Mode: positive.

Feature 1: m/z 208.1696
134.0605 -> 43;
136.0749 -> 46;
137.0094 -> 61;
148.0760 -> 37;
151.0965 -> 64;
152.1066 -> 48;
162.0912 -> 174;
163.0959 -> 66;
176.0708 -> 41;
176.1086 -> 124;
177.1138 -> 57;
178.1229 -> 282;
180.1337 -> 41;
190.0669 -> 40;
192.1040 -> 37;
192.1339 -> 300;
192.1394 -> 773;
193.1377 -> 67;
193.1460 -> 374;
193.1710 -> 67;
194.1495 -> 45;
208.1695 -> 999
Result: Ion formula probably C13H22NO+. A better scan would help confirm this. RT 500 s. Energy setting: 15.

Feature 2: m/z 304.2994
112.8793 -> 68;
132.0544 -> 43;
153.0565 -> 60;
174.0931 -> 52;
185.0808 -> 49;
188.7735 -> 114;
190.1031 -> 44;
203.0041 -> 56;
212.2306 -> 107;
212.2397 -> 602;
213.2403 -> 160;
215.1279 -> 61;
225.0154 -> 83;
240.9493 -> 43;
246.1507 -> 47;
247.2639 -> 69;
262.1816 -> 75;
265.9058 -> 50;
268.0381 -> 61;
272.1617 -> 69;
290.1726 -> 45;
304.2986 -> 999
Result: Ion formula probably C21H38N+. RT 478 s. Energy setting: 15.

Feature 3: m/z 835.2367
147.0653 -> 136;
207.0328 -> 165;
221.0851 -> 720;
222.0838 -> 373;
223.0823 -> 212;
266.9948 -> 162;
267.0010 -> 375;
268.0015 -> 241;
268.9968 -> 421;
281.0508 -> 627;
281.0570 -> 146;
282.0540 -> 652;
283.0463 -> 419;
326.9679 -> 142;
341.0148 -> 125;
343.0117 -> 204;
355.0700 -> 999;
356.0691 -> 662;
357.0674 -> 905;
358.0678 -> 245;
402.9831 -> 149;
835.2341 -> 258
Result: Small ions: 147.0653 C6H11O4+. RT 507 s. Energy setting: 15.

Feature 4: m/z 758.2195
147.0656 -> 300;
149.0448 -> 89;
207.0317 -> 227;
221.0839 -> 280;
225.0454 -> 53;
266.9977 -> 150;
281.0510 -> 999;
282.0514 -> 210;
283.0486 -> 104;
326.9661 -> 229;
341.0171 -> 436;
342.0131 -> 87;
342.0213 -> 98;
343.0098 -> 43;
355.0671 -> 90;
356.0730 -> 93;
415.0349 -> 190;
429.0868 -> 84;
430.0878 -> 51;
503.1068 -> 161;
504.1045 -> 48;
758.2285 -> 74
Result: Likely siloxane background ion. RT 494 s. Energy setting: 15.

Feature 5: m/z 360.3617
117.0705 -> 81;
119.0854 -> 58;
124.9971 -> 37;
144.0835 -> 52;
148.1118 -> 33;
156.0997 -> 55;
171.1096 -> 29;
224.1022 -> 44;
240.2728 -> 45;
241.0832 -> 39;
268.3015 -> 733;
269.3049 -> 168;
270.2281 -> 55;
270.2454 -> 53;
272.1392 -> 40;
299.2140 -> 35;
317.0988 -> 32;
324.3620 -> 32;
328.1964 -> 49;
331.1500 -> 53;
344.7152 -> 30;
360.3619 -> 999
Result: Ion formula C25H46N+; adduct and structure open. RT 468 s. Energy setting: 15.

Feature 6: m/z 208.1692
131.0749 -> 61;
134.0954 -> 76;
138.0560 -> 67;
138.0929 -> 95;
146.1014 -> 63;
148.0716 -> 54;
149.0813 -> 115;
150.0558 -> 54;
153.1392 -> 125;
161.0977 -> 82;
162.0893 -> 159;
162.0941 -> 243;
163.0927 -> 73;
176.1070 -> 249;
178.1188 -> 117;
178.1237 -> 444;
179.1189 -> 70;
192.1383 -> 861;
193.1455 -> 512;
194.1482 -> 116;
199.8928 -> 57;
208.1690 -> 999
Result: Ion formula probably C13H22NO+. RT 516 s. Energy setting: 15.

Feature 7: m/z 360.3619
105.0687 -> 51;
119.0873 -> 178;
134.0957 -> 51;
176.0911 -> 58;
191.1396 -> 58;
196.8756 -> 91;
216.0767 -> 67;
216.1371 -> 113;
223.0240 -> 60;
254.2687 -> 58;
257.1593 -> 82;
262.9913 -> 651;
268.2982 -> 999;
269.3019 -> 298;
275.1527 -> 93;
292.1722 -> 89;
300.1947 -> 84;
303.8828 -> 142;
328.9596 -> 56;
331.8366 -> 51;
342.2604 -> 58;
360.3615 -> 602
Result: Ion formula C25H46N+; adduct and structure open. RT 501 s. Energy setting: 15.

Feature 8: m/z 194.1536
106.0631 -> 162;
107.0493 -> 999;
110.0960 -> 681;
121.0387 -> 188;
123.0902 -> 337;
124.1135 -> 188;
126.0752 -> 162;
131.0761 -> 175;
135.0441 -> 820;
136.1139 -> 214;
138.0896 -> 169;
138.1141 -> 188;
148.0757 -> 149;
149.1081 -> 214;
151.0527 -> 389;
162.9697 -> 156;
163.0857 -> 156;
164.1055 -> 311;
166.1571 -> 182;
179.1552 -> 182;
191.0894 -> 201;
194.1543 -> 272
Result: Ion formula probably C12H20NO+. Some main peaks are unassigned, so the spectrum may be mixed. The spectrum may be mixed. RT 518 s. Energy setting: 15.

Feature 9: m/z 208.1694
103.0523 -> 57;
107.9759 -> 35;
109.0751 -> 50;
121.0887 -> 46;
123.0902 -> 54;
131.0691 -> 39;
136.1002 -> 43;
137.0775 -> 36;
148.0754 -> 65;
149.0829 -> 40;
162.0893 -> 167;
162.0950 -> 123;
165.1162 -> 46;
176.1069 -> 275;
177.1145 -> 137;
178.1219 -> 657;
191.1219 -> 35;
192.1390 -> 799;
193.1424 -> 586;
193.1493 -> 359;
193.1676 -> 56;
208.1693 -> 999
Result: Ion formula probably C13H22NO+. A better scan would help confirm this. RT 467 s. Energy setting: 15.

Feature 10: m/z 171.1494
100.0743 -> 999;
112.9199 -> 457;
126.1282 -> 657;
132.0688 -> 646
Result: Ion formula probably C9H19N2O+. This ion alone may not settle the call. RT 484 s. Energy setting: 15.

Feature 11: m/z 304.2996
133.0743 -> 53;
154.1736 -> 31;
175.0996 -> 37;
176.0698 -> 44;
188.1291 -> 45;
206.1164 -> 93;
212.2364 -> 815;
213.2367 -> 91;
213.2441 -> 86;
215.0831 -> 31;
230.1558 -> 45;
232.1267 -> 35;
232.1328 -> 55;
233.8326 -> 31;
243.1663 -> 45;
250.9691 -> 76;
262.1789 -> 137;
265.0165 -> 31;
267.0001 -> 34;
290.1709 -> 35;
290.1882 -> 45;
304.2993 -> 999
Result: Tentatively Benzododecinium, CCCCCCCCCCCC[N+](C)(C)Cc1ccccc1 or a related isomer (C21H38N, [M]+). Class: Benzene and substituted derivatives. RT 496 s. Energy setting: 15.
Ranked candidates for C21H38N [M]+: Benzododecinium, CCCCCCCCCCCC[N+](C)(C)Cc1ccccc1: 56%; not listed: 44%
Peak assignments: 304.2993: C21H38N+ precursor; 212.2364: C14H30N+ (loss of C7H8)

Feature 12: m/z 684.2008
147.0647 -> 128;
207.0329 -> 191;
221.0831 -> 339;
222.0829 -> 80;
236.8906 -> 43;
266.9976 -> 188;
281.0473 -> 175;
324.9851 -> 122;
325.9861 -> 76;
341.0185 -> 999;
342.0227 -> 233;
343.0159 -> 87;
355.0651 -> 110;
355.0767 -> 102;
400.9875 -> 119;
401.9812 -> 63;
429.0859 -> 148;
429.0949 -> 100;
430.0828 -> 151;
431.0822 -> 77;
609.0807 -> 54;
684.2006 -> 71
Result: Likely siloxane background ion. RT 481 s. Energy setting: 15.

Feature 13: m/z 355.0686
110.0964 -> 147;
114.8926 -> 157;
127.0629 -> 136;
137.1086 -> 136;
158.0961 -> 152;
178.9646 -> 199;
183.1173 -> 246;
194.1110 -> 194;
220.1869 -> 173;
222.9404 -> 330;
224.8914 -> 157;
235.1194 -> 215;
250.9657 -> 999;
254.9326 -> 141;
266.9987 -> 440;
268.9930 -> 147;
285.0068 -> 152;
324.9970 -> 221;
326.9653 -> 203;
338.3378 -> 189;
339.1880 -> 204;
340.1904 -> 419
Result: Small ions: 158.0961 C11H12N+, 110.0964 C7H12N+. RT 497 s. Energy setting: 15.

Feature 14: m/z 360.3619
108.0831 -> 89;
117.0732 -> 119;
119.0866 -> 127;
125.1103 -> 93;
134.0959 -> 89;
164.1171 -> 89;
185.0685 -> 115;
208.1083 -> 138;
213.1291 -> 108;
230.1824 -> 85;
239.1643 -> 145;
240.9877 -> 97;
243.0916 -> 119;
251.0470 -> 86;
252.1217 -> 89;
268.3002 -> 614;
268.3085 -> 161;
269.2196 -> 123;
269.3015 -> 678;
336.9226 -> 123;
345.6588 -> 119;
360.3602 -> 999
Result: Small ions: 134.0959 C9H12N+. RT 483 s. Energy setting: 15.

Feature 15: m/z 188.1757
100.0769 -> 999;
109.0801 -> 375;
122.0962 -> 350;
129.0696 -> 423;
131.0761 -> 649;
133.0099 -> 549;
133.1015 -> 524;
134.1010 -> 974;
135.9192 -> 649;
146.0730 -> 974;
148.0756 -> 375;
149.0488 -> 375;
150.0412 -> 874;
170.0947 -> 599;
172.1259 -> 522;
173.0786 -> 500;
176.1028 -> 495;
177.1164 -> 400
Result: Ion formula probably C9H22N3O+. A better scan would help confirm this. Some main peaks are unassigned, so the spectrum may be mixed. RT 506 s. Energy setting: 15.

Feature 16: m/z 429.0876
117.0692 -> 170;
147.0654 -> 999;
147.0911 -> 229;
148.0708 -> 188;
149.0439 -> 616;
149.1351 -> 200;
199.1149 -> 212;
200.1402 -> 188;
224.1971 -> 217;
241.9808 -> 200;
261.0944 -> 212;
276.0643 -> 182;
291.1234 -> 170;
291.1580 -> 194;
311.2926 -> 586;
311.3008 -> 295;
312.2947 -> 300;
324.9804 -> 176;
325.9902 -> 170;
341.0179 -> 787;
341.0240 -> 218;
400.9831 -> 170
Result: Small ions: 147.0911 C9H11N2+, 147.0654 C6H11O4+, 117.0692 C9H9+. The spectrum may be mixed. RT 505 s. Energy setting: 15.

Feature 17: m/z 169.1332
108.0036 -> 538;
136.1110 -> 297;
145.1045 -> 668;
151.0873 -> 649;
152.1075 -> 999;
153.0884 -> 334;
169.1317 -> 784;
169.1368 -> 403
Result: Ion formula probably C9H17N2O+. RT 513 s. Energy setting: 15.

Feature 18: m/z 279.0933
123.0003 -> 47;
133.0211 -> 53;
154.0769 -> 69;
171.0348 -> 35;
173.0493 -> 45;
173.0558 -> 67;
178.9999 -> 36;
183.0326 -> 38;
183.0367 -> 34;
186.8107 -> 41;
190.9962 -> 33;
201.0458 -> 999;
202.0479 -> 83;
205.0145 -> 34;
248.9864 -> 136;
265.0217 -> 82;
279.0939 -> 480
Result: Tentatively Triphenylphosphine oxide, O=P(c1ccccc1)(c1ccccc1)c1ccccc1 or a related isomer (C18H15OP, [M+H]+). Class: Benzene and substituted derivatives. RT 499 s. Energy setting: 15.
Ranked candidates for C18H15OP [M+H]+: Triphenylphosphine oxide, O=P(c1ccccc1)(c1ccccc1)c1ccccc1: 28%; 5-phenyl-8,9-dihydrobenzo[b]phosphindole 5-oxide, O=P1(c2ccccc2)C2=C(CCC=C2)c2ccccc21: 7%; 2-diphenylphosphanylphenol, Oc1ccccc1P(c1ccccc1)c1ccccc1: 5%; not listed: 60%
Peak assignments: 279.0939: C18H16OP+ precursor; 201.0458: C12H10OP+ (loss of C6H6); 123.0003: C6H4OP+ (loss of C12H12)

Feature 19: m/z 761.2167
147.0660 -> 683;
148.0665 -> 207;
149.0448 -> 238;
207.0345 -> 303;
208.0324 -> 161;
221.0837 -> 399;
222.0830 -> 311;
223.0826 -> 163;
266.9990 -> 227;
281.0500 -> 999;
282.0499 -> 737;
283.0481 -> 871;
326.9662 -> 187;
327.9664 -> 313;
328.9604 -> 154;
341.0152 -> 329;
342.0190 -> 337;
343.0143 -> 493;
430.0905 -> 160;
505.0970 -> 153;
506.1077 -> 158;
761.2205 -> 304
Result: Likely siloxane background ion. A better scan would help confirm this. RT 520 s. Energy setting: 15.

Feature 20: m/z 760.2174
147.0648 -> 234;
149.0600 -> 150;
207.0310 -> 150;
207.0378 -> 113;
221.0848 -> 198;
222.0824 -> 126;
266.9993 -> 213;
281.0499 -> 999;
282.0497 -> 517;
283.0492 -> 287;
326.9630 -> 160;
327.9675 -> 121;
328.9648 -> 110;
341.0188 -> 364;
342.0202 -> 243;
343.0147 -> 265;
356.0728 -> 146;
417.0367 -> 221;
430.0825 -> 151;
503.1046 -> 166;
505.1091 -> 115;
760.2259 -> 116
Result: Likely siloxane background ion. RT 462 s. Energy setting: 15.

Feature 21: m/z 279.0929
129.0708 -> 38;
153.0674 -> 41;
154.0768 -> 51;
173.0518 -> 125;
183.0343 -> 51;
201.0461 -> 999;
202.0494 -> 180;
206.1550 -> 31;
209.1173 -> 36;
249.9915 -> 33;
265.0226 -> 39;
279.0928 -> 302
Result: Tentatively Triphenylphosphine oxide, O=P(c1ccccc1)(c1ccccc1)c1ccccc1 (C18H15OP, [M+H]+). Class: Benzene and substituted derivatives. A better scan would help confirm this. RT 482 s. Energy setting: 15.
Ranked candidates for C18H15OP [M+H]+: Triphenylphosphine oxide, O=P(c1ccccc1)(c1ccccc1)c1ccccc1: 70%; not listed: 30%
Peak assignments: 279.0928: C18H16OP+ precursor; 201.0461: C12H10OP+ (loss of C6H6)

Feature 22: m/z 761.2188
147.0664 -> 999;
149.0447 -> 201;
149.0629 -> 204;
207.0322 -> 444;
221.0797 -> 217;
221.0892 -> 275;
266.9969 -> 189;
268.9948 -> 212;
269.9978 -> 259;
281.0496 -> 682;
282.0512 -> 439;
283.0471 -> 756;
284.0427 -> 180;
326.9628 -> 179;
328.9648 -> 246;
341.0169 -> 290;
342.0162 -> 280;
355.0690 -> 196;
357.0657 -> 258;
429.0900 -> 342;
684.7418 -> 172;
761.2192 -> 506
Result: Small ions: 149.0447 C5H9O5+, 147.0664 C7H7N4+. The spectrum may be mixed. RT 470 s. Energy setting: 15.

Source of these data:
Mass spectrometer: Waters SYNAPT G2-S
